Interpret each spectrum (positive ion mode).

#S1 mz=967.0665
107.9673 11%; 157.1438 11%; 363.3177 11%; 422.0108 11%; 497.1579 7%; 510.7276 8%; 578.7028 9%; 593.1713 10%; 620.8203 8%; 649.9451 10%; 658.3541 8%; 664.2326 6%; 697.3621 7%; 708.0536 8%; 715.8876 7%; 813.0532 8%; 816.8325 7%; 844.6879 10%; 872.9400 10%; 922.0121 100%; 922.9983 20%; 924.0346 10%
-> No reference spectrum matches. Formula: undetermined. Neutral losses: C2H7N to 922.0121. Small ions: 157.1438 C7H17N4+. It comes off at 93 s.

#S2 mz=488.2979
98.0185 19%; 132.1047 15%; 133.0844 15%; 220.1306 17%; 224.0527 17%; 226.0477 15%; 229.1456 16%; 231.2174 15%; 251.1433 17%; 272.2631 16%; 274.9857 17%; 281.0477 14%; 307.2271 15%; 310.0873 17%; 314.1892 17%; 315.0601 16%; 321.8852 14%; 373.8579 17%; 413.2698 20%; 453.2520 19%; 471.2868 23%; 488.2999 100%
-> Best ion formula, uncertain: C26H43NNaO6+. This scan alone may not settle the call. It comes off at 266 s.

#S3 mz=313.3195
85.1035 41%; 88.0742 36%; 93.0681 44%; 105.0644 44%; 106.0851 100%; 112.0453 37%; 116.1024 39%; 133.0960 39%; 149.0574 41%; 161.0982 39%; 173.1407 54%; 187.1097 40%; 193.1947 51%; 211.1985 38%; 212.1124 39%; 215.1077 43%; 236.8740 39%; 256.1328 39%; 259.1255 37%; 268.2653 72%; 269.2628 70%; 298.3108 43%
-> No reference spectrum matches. Formula: undetermined. Small ions: 106.0851 C4H12NO2+. It comes off at 383 s.

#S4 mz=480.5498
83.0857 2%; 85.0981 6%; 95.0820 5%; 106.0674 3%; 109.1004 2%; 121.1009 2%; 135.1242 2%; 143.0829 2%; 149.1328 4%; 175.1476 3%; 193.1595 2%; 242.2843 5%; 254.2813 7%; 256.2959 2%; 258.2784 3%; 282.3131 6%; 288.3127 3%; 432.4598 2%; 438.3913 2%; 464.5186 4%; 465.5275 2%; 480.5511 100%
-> Best ion formula, uncertain: C33H70N+. It comes off at 668 s.

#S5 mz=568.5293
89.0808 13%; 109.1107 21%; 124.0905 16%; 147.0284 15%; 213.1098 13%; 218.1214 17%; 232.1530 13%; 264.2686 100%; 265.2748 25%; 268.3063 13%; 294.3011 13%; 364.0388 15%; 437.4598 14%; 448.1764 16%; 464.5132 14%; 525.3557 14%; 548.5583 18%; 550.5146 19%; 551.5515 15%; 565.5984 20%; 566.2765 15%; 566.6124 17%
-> The ion is C35H70NO4+. Much of the strong signal is not assigned to this ion. It comes off at 781 s.

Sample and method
Species named by the depositors: Pseudomonas aeruginosa group
Acquired on: maXis
Sample metadata: setting: pH 7; material: sputum culture in artificial CF medium
Study: WinCF pH Experiments
Accession: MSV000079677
